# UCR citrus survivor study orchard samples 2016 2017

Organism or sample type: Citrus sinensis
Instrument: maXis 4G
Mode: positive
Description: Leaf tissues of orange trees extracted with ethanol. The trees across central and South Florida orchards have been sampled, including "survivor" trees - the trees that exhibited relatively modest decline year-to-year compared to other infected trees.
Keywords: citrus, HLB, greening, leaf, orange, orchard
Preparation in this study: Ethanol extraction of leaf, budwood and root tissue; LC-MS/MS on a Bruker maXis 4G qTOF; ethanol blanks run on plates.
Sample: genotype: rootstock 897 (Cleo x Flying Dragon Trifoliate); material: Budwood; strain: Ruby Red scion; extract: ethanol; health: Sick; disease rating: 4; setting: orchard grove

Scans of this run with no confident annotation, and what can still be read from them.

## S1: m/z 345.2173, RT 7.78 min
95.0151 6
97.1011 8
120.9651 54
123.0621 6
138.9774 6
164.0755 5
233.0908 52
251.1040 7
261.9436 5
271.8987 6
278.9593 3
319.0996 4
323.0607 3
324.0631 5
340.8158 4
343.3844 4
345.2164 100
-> Composition C16H35NaO4P+; not identified further.

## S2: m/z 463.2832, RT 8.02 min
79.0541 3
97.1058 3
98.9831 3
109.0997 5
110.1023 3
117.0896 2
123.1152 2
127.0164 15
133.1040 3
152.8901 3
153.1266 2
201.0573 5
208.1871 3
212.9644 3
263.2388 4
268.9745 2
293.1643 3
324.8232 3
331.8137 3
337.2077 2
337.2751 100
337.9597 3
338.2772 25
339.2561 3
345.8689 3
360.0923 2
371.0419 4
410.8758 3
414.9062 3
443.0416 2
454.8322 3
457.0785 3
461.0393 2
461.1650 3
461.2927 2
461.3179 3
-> [M+H]+ of C23H43O7P; probably CCCCCC=CCC=CCCCCCCCC(=O)OCC(O)COP(=O)(O)OCC or a near isomer. Class: Glycerophospholipids. (p = 0.71).
Chance of each structure for C23H43O7P [M+H]+: CCCCCC=CCC=CCCCCCCCC(=O)OCC(O)COP(=O)(O)OCC, p=71%; other, p=29%
Peaks: 127.0164 C2H8O4P+; 337.2751 C21H37O3+

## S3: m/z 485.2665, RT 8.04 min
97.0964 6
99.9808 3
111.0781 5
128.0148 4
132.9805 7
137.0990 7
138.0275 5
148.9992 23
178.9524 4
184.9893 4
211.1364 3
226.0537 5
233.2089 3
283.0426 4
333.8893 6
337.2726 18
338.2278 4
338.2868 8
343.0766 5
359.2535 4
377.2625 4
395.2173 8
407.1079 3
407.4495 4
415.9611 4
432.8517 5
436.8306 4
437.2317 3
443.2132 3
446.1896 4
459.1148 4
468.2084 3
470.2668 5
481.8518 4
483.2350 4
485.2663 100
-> Tentative composition C23H43NaO7P+. This scan alone may not settle the call.

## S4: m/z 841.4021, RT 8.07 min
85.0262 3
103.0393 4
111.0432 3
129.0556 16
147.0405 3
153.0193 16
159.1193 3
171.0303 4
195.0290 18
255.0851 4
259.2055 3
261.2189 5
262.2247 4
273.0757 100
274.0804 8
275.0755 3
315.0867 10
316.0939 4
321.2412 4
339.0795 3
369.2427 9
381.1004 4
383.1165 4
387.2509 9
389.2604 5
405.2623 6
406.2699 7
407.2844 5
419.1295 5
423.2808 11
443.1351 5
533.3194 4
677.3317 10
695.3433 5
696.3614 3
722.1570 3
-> Tentative composition C45H61O15+. (p = 0.71).
Peaks: 103.0393 C4H7O3+; 129.0556 C6H9O3+; 153.0193 C7H5O4+; 195.0290 C9H7O5+; 273.0757 C15H13O5+; 315.0867 C17H15O6+; 369.2427 C24H33O3+; 405.2623 C24H37O5+; 419.1295 C28H19O4+; 443.1351 C23H23O9+; 533.3194 C23H49O13+; 677.3317 C39H49O10+; 695.3433 C39H51O11+

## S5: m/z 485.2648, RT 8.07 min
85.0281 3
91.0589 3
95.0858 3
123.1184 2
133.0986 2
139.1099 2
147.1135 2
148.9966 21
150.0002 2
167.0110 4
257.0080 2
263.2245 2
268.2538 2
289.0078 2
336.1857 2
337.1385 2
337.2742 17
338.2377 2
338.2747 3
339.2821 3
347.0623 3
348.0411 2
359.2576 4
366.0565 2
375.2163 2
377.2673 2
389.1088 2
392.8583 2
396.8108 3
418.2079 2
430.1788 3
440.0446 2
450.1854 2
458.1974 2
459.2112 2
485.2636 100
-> Tentative composition C23H43NaO7P+.

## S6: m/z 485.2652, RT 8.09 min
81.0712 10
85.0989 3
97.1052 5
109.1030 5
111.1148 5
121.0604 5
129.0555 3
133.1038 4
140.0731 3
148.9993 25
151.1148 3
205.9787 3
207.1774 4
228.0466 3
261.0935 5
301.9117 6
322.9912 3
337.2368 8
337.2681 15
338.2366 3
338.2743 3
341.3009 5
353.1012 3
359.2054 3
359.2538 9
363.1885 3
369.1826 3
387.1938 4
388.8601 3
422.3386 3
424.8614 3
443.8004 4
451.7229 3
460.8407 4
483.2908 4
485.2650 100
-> Tentative composition C23H43NaO7P+.

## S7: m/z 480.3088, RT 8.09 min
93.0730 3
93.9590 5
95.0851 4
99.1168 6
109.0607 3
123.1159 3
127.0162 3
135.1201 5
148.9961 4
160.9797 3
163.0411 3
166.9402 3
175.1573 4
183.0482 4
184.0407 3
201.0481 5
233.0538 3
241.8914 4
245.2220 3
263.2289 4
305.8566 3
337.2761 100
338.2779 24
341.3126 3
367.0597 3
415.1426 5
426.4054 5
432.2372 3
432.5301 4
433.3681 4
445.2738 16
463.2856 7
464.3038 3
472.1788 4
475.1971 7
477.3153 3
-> Composition C23H47NO7P+; not identified further.

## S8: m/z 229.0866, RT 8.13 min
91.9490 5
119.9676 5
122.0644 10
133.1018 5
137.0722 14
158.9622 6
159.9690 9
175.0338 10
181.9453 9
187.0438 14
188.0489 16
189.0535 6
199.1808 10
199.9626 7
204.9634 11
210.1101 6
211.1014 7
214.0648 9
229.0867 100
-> Composition C14H13O3+; not identified further. This scan alone may not settle the call.

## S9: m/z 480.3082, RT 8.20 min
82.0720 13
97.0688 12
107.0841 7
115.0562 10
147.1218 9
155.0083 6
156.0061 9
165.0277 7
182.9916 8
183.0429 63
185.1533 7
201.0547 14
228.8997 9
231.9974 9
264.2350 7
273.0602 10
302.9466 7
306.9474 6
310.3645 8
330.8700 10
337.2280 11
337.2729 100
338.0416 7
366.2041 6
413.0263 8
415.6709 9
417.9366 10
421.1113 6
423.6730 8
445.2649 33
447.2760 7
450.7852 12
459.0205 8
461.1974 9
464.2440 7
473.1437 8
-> A weak lead: LPA 20:2, C23H43O7P, [M+NH4]+.

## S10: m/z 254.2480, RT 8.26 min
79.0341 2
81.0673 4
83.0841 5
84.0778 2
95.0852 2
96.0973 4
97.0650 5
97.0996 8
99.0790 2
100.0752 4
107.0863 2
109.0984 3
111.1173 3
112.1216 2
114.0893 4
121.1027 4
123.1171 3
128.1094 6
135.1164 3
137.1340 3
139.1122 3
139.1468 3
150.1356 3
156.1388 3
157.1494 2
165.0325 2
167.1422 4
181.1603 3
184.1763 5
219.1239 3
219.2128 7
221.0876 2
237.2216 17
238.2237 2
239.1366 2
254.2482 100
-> A weak lead: FA 16:1 amide, C16H31NO, [M+H]+.

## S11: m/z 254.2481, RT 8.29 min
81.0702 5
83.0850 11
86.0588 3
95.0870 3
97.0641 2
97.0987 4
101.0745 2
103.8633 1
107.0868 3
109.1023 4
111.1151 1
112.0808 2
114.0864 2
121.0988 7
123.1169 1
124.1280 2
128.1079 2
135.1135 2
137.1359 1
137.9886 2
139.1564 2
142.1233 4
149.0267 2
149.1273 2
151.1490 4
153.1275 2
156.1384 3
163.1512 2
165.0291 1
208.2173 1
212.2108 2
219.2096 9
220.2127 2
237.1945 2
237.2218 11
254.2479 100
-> Likely the lipid FA 16:1 amide (C16H31NO, [M+H]+).

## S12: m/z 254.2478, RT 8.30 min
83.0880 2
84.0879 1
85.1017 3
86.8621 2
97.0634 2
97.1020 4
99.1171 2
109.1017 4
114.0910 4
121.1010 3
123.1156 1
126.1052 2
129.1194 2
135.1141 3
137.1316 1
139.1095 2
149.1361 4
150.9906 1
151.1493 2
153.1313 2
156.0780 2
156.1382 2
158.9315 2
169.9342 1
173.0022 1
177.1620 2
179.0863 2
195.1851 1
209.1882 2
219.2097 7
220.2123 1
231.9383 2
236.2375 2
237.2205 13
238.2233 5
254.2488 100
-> A weak lead: FA 16:1 amide, C16H31NO, [M+H]+.

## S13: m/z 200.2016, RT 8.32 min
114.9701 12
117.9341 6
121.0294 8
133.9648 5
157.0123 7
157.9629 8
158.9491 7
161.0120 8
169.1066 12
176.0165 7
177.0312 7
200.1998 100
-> Tentative composition C12H26NO+. This scan alone may not settle the call.

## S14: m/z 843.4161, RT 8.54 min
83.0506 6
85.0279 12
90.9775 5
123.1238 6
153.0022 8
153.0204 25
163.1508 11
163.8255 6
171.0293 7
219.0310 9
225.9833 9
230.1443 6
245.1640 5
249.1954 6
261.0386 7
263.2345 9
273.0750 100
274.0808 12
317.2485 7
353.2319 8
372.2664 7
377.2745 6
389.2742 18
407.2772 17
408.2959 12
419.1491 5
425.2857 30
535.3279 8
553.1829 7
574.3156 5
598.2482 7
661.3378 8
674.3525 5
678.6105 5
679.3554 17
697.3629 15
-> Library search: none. No confident formula. Fragments with one fitting formula: 171.0293 C7H7O5+, 85.0279 C4H5O2+.

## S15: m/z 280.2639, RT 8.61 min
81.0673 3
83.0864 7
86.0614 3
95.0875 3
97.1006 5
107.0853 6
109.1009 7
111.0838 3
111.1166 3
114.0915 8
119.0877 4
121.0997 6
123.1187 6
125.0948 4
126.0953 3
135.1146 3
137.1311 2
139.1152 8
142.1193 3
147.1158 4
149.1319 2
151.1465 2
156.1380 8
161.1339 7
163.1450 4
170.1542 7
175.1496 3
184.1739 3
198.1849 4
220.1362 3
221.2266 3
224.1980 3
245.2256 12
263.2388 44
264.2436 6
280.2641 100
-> Composition C18H34NO+; not identified further.

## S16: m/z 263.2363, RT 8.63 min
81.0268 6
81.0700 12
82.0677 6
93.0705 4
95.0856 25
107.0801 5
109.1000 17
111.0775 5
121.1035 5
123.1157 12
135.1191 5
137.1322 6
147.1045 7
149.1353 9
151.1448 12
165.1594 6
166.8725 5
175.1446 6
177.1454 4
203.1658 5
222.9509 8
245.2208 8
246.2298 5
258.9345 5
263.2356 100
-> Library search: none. No confident formula. Fragments with one fitting formula: 137.1322 C10H17+, 95.0856 C7H11+, 93.0705 C7H9+, 81.0700 C6H9+.
